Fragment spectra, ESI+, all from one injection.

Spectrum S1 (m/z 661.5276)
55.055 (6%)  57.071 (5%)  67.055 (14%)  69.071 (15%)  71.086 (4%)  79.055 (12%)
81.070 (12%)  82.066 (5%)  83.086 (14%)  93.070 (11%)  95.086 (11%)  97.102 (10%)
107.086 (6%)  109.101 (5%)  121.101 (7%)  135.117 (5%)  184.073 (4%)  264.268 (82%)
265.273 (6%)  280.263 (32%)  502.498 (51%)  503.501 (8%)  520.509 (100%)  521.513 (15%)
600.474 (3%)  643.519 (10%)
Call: Probably PE-Cer 34:1;O2, C36H73N2O6P, as [M+H]+. RT 829 s.
Peaks:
- 55.055 C4H7+
- 57.071 C4H9+
- 67.055 C5H7+
- 69.071 C5H9+
- 79.055 C6H7+
- 81.070 C6H9+
- 82.066 C5H8N+
- 83.086 C6H11+
- 93.070 C7H9+
- 95.086 C7H11+
- 97.102 C7H13+
- 107.086 C8H11+
- 109.101 C8H13+
- 121.101 C9H13+
- 135.117 C10H15+
- 184.073 C5H15NO4P+
- 280.263 C18H34NO+
- 520.509 C34H66NO2+
- 643.519 C36H72N2O5P+

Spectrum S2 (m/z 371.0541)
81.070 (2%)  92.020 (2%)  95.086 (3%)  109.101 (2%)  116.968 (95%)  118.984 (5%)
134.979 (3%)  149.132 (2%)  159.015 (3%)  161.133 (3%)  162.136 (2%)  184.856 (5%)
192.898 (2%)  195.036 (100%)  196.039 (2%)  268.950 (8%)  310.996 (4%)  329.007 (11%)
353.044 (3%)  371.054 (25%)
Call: Reads as metal adduct ion. RT 829 s.

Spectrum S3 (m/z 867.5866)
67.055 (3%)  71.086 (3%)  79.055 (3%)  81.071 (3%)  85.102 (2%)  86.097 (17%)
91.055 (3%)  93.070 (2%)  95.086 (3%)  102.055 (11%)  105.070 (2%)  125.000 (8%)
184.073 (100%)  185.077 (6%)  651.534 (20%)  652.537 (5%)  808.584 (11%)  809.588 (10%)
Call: Best ion formula, uncertain: C47H84N2O10P+. Another ion of the same compound would help confirm this. RT 831 s.
Peaks:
- 86.097 C5H12N+
- 102.055 C4H8NO2+
- 125.000 C2H6O4P+
- 184.073 C5H15NO4P+

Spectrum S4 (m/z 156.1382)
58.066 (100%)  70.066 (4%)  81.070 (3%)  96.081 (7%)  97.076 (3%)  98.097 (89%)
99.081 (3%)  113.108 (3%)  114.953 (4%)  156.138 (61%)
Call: [M+H]+ of C9H17NO; best candidate, uncertain: Triacetonamine, CC1(C)CC(=O)CC(C)(C)N1. RT 831 s.
Structure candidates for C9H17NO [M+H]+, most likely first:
- 66% Triacetonamine, CC1(C)CC(=O)CC(C)(C)N1
- 34% none of these
Peaks:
- 58.066 C3H8N+
- 70.066 C4H8N+
- 96.081 C6H10N+
- 98.097 C6H12N+
- 156.138 precursor

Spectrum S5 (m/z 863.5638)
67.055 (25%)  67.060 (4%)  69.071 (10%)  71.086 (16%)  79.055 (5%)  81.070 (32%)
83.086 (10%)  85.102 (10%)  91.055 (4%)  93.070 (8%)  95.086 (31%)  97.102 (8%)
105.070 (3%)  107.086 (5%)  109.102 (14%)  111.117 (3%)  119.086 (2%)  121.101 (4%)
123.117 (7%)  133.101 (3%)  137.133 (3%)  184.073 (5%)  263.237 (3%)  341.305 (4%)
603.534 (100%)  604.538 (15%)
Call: The ion is C45H84O13P+. Likely class: Glycerophospholipids. RT 832 s.
Peaks:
- 67.055 C5H7+
- 69.071 C5H9+
- 71.086 C5H11+
- 79.055 C6H7+
- 81.070 C6H9+
- 83.086 C6H11+
- 85.102 C6H13+
- 93.070 C7H9+
- 95.086 C7H11+
- 97.102 C7H13+
- 107.086 C8H11+
- 109.102 C8H13+
- 123.117 C9H15+

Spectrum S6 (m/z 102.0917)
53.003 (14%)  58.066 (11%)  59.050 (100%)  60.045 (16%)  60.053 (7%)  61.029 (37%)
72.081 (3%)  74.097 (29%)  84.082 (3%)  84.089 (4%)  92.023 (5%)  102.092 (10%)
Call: Best ion formula, uncertain: C5H12NO+. May be an in-source fragment. RT 834 s.
Peaks:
- 58.066 C3H8N+
- 59.050 C3H7O+
- 60.045 C2H6NO+
- 74.097 C4H12N+
- 102.092 precursor

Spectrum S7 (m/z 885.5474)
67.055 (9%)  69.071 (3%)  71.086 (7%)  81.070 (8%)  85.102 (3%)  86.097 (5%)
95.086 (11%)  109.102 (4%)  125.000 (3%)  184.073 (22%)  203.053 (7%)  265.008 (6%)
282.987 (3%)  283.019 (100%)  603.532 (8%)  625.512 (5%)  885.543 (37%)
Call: Best ion formula, uncertain: C45H83NaO13P+. RT 834 s.

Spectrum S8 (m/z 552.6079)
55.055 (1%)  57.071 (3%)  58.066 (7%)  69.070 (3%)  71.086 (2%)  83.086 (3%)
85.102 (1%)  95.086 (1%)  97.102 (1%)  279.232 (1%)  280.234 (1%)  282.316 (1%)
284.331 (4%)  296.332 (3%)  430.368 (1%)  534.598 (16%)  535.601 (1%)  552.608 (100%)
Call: Likely formula C37H77NO ([M+H]+, ion C37H78NO+). RT 836 s.
Structure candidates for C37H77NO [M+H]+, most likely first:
- 12% CCCCCCCCCCCCCCCCCCN(C)CC(O)CCCCCCCCCCCCCCCC (in silico)
- 88% none of these
Peaks:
- 55.055 C4H7+
- 57.071 C4H9+
- 58.066 C3H8N+
- 69.070 C5H9+
- 71.086 C5H11+
- 83.086 C6H11+
- 85.102 C6H13+
- 95.086 C7H11+
- 97.102 C7H13+
- 282.316 C19H40N+
- 284.331 C19H42N+
- 296.332 C20H42N+
- 534.598 C37H76N+
- 552.608 precursor

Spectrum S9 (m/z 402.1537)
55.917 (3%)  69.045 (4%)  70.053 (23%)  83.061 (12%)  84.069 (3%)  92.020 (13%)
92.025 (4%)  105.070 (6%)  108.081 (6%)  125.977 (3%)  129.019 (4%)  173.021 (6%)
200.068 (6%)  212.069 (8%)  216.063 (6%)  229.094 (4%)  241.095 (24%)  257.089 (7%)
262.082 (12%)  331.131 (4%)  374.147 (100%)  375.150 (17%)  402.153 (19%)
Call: Low-mass fragments fit 108.081 C7H10N+, 105.070 C8H9+, 83.061 C4H7N2+. Formula: undetermined. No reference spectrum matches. RT 837 s.

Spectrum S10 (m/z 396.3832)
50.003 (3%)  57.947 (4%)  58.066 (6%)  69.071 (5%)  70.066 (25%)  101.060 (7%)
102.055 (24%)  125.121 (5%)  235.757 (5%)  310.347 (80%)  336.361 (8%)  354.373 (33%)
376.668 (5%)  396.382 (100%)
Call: Losses from the precursor: C2H2O to 354.373. Low-mass fragments fit 102.055 C4H8NO2+, 101.060 C5H9O2+, 70.066 C4H8N+. Possible markers: 70.066 (proline immonium). Formula: undetermined. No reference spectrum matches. RT 838 s.

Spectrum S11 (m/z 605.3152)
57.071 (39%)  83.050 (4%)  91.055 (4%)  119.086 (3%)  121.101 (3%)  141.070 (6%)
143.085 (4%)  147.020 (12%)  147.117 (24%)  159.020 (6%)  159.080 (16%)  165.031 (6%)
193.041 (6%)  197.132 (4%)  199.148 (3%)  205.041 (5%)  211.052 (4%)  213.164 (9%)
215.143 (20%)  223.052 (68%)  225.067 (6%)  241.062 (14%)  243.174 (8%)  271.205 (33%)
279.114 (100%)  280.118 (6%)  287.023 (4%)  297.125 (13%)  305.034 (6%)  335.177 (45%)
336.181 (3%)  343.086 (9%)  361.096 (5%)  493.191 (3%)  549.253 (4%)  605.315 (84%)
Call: Likely Bis (2,4-di-tert-butylphenyl) pentaerythritol diphosphite, CC(C)(C)c1ccc(OP2OCC3(CO2)COP(Oc2ccc(C(C)(C)C)cc2C(C)(C)C)OC3)c(C(C)(C)C)c1 (C33H50O6P2, [M+H]+). RT 852 s.
Structure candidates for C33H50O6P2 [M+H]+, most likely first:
- 76% Bis (2,4-di-tert-butylphenyl) pentaerythritol diphosphite, CC(C)(C)c1ccc(OP2OCC3(CO2)COP(Oc2ccc(C(C)(C)C)cc2C(C)(C)C)OC3)c(C(C)(C)C)c1
- 24% none of these
Peaks:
- 57.071 C4H9+
- 83.050 C5H7O+
- 141.070 C11H9+
- 143.085 C11H11+
- 147.020 C5H8O3P+
- 147.117 C11H15+
- 159.020 C6H8O3P+
- 159.080 C11H11O+
- 197.132 C15H17+
- 213.164 C16H21+
- 215.143 C15H19O+
- 223.052 C11H12O3P+
- 305.034 C11H15O6P2+
- 335.177 C12H33O6P2+
- 605.315 precursor

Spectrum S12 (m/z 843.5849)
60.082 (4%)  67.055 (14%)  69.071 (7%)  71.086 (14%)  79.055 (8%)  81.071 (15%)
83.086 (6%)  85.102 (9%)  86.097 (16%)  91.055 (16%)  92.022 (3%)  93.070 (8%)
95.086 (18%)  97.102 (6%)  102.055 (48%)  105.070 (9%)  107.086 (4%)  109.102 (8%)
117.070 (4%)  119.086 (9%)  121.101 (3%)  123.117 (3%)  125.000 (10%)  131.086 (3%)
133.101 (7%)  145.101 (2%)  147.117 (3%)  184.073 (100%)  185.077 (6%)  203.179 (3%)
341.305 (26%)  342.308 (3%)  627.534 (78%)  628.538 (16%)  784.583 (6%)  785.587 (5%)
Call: Tentatively the lipid PS 39:4 (C45H80NO10P, [M+NH4]+). Another ion of the same compound would help confirm this. RT 855 s.
Peaks:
- 67.055 C5H7+
- 69.071 C5H9+
- 71.086 C5H11+
- 79.055 C6H7+
- 81.071 C6H9+
- 83.086 C6H11+
- 85.102 C6H13+
- 86.097 C5H12N+
- 91.055 C7H7+
- 93.070 C7H9+
- 95.086 C7H11+
- 97.102 C7H13+
- 102.055 C4H8NO2+
- 105.070 C8H9+
- 107.086 C8H11+
- 109.102 C8H13+
- 119.086 C9H11+
- 125.000 C2H6O4P+
- 133.101 C10H13+
- 184.073 C5H15NO4P+
- 627.534 C36H71N2O6+

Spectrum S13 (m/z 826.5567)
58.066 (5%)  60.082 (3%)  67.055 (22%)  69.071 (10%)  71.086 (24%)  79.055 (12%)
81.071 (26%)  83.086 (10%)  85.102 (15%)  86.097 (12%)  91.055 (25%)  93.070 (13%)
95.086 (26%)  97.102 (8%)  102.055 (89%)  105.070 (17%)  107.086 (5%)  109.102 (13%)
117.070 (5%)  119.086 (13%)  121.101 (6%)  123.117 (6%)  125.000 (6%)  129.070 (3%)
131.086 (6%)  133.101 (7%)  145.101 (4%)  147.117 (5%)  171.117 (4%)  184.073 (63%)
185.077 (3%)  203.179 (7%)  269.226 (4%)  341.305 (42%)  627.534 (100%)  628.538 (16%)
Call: The ion is C45H81NO10P+. Likely class: Glycerophospholipids. RT 855 s.
Peaks:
- 58.066 C3H8N+
- 67.055 C5H7+
- 69.071 C5H9+
- 71.086 C5H11+
- 79.055 C6H7+
- 81.071 C6H9+
- 83.086 C6H11+
- 85.102 C6H13+
- 86.097 C5H12N+
- 91.055 C7H7+
- 93.070 C7H9+
- 95.086 C7H11+
- 97.102 C7H13+
- 102.055 C4H8NO2+
- 105.070 C8H9+
- 107.086 C8H11+
- 109.102 C8H13+
- 117.070 C9H9+
- 119.086 C9H11+
- 121.101 C9H13+
- 123.117 C9H15+
- 125.000 C2H6O4P+
- 131.086 C10H11+
- 133.101 C10H13+
- 145.101 C11H13+
- 147.117 C11H15+
- 171.117 C13H15+
- 184.073 C5H15NO4P+
- 203.179 C15H23+

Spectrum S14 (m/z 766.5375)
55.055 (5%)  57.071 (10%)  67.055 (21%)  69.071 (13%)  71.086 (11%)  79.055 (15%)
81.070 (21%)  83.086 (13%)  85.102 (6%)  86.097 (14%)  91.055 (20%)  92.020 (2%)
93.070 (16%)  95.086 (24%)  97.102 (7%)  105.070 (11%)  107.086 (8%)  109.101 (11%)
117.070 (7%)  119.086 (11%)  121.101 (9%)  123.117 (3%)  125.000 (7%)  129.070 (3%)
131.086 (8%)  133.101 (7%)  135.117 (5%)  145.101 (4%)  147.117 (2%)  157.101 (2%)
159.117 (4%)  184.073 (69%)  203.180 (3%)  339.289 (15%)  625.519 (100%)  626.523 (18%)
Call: The ion is C43H77NO8P+. Likely class: Glycerophospholipids. RT 856 s.
Peaks:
- 55.055 C4H7+
- 57.071 C4H9+
- 67.055 C5H7+
- 69.071 C5H9+
- 71.086 C5H11+
- 79.055 C6H7+
- 81.070 C6H9+
- 83.086 C6H11+
- 85.102 C6H13+
- 86.097 C5H12N+
- 91.055 C7H7+
- 93.070 C7H9+
- 95.086 C7H11+
- 97.102 C7H13+
- 105.070 C8H9+
- 107.086 C8H11+
- 109.101 C8H13+
- 117.070 C9H9+
- 119.086 C9H11+
- 121.101 C9H13+
- 125.000 C2H6O4P+
- 131.086 C10H11+
- 133.101 C10H13+
- 135.117 C10H15+
- 184.073 C5H15NO4P+

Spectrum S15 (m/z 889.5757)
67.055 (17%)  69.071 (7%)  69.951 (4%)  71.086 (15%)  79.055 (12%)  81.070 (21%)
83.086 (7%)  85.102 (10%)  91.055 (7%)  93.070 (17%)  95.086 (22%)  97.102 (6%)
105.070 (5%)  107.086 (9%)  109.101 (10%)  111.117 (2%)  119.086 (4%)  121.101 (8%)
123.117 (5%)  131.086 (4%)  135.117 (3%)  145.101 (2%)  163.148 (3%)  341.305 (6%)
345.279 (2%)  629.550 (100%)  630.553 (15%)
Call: The ion is C47H86O13P+. RT 856 s.

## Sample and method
Organism or sample type: Homo sapiens
Instrument: Q-Exactive MS
Study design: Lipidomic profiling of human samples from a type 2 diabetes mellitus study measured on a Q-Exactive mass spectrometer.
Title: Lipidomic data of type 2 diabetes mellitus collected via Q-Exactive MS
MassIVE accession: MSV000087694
